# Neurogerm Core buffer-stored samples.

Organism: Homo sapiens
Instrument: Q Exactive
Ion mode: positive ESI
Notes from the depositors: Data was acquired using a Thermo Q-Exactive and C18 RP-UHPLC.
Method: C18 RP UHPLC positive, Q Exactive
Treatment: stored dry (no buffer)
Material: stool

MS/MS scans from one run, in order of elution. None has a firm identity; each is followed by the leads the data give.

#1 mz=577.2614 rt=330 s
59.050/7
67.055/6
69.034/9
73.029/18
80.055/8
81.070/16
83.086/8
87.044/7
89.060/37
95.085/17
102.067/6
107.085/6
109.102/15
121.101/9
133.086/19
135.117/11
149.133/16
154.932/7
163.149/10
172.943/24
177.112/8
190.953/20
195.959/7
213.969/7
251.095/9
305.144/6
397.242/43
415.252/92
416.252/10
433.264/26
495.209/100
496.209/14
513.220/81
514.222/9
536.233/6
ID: Ion formula probably C26H37N6O9+. This spectrum alone may not be enough to confirm it.

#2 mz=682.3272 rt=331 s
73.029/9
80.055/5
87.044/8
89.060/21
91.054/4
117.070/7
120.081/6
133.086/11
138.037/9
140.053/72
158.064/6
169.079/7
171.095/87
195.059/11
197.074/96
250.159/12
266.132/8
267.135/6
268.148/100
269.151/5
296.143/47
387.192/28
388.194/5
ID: Peaks explained: 268.148 C13H22N3OS+, 197.074 C9H13N2OS+, 195.059 C9H11N2OS+, 171.095 C8H15N2S+, 140.053 C7H10NS+, 138.037 C7H8NS+. C35H48N5O7S+; most likely C35H47N5O7S as [M+H]+. No structure assigned.
Possible structures for C35H47N5O7S [M+H]+ (probability): 19% CC(C)c1nc(CN(C)C(=O)NC(C(=O)NC(Cc2ccccc2)CC(O)C(Cc2ccccc2)NC(=O)OCC(=O)O)C(C)C)cs1 (in silico) | 4% CC(C)c1nc(CN(C)C(=O)NC(C(=O)NC(Cc2ccccc2)C(O)CC(Cc2ccccc2)NC(=O)OCC(=O)O)C(C)C)cs1 (in silico) | 77% other

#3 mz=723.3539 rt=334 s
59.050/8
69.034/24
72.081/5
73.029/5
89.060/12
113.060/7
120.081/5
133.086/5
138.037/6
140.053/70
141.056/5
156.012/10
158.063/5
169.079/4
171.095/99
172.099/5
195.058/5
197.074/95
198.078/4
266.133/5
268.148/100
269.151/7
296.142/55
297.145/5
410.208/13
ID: Ion formula probably C37H51N6O7S+. This ion alone may not settle the call.

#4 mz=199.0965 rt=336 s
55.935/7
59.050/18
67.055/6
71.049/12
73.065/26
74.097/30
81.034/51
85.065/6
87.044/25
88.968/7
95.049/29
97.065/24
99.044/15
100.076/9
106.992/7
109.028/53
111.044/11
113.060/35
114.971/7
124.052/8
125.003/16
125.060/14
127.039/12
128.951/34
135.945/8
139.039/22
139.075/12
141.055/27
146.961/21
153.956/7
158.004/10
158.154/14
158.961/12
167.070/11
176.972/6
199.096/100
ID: C10H15O4+; most likely C10H14O4 as [M+H]+. No structure assigned.
Possible structures for C10H14O4 [M+H]+ (probability): 20% 2-[5-(methoxymethyl)furan-2-yl]-1,3-dioxane, COCc1ccc(C2OCCCO2)o1 | 80% other

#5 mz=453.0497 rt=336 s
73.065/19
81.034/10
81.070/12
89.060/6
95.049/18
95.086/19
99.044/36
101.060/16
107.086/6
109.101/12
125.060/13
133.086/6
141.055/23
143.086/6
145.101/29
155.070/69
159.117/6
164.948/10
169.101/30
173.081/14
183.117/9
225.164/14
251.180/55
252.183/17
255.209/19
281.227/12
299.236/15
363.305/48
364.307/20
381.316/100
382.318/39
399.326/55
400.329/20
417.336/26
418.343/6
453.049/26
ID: By mass alone: 169.101 C13H13+, 155.070 C8H11O3+, 99.044 C5H7O2+.

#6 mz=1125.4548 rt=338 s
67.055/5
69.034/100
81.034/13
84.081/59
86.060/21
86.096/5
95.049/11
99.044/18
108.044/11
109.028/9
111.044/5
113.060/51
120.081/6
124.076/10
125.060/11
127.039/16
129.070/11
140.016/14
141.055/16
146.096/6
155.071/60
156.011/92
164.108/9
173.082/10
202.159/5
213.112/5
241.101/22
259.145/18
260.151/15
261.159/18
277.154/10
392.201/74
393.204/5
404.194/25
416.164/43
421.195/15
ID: By mass alone: 155.071 C8H11O3+, 84.081 C5H10N+, 69.034 C4H5O+.

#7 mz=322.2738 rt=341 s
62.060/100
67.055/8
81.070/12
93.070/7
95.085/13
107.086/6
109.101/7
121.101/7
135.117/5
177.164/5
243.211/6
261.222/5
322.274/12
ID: Tentatively the lipid NAE 18:3 (C20H35NO2, [M+H]+).

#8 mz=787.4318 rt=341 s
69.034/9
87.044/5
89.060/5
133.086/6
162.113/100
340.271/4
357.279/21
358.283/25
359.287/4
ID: By mass alone: 162.113 C7H16NO3+, 133.086 C6H13O3+, 69.034 C4H5O+.

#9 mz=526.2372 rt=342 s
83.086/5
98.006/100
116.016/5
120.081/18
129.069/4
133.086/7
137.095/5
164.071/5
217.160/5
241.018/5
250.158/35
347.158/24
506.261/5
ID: Peaks explained: 347.158 C22H23N2S+, 98.006 C4H4NS+. C28H36N3O5S+; most likely C28H35N3O5S as [M+H]+. No structure assigned.
Possible structures for C28H35N3O5S [M+H]+ (probability): 39% CC(C)(C)OC(=O)NC(Cc1ccccc1)CC(O)C(Cc1ccccc1)NC(=O)OCc1cncs1 | 7% CC(C)COC(=O)NC(Cc1ccccc1)CC(O)C(Cc1ccccc1)NC(=O)OCc1cncs1 | 54% other

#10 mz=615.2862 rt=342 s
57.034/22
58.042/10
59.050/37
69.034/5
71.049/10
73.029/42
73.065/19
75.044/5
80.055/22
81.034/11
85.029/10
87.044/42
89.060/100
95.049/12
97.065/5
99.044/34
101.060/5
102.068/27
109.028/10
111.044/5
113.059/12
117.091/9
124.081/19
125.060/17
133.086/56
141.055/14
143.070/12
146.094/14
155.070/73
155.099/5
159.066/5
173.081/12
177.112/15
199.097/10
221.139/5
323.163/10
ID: Candidate ion formulas, none certain: C26H47O16+ 0.85. If right, neutral C26H46O16, [M+H]+. If C26H47O16+: peaks explained: 155.070 C8H11O3+, 133.086 C6H13O3+, 89.060 C4H9O2+, 87.044 C4H7O2+, 73.029 C3H5O2+, 59.050 C3H7O+.

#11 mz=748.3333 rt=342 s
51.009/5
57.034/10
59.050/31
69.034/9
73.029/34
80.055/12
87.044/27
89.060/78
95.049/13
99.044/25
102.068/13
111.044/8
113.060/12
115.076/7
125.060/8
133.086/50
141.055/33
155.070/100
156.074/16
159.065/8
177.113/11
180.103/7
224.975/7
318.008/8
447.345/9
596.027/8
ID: Candidate ion formulas, none certain: C41H50NO12+ 0.36. By mass alone: 155.070 C8H11O3+, 89.060 C4H9O2+, 73.029 C3H5O2+.

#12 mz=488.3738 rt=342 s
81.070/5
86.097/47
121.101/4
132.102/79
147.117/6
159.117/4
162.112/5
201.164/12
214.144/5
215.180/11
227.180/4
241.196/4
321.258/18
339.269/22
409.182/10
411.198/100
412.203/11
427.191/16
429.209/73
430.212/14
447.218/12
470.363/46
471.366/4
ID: Assigned ions: 470.363 C30H48NO3+, 339.269 C24H35O+, 215.180 C16H23+, 201.164 C15H21+, 132.102 C6H14NO2+, 86.097 C5H12N+. C30H50NO4+; most likely C30H49NO4 as [M+H]+. No structure assigned. Much of the strong signal is not assigned to this ion.

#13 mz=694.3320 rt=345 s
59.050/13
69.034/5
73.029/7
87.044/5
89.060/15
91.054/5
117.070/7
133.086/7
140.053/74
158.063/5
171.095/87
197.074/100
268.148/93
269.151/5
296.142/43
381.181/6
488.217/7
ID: By mass alone: 117.070 C9H9+, 89.060 C4H9O2+, 59.050 C3H7O+.

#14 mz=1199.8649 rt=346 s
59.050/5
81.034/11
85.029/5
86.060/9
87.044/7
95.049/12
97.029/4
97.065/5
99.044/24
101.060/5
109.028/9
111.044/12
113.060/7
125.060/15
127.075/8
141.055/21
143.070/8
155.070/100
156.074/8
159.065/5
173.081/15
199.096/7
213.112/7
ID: By mass alone: 155.070 C8H11O3+, 141.055 C7H9O3+, 99.044 C5H7O2+.

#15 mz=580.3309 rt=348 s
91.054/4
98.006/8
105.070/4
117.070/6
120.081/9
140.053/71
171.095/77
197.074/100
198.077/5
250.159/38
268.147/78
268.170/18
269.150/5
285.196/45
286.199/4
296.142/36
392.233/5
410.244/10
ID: [M+H]+ of C32H45N5O3S; a weak lead is CC(C)c1nc(CN(C)C(=O)NC(C(=O)NC(Cc2ccccc2)CC(O)C(N)Cc2ccccc2)C(C)C)cs1 or something close to it. Likely class: Carboxylic acids and derivatives.
Possible structures for C32H45N5O3S [M+H]+ (probability): 39% CC(C)c1nc(CN(C)C(=O)NC(C(=O)NC(Cc2ccccc2)CC(O)C(N)Cc2ccccc2)C(C)C)cs1 | 16% CC(C)c1nc(CN(C)C(=O)NC(C(=O)NC(Cc2ccccc2)C(O)CC(N)Cc2ccccc2)C(C)C)cs1 | 45% other

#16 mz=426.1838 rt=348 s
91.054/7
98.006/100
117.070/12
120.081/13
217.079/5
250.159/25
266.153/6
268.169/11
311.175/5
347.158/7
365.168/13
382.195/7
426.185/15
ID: C23H28N3O3S+; most likely C23H27N3O3S as [M+H]+. No structure assigned. Likely class: Benzene and substituted derivatives.
Possible structures for C23H27N3O3S [M+H]+ (probability): 28% NC(Cc1ccccc1)CC(O)C(Cc1ccccc1)NC(=O)OCc1cncs1 | 21% NC(Cc1ccccc1)C(O)CC(Cc1ccccc1)NC(=O)OCc1cncs1 | 51% other
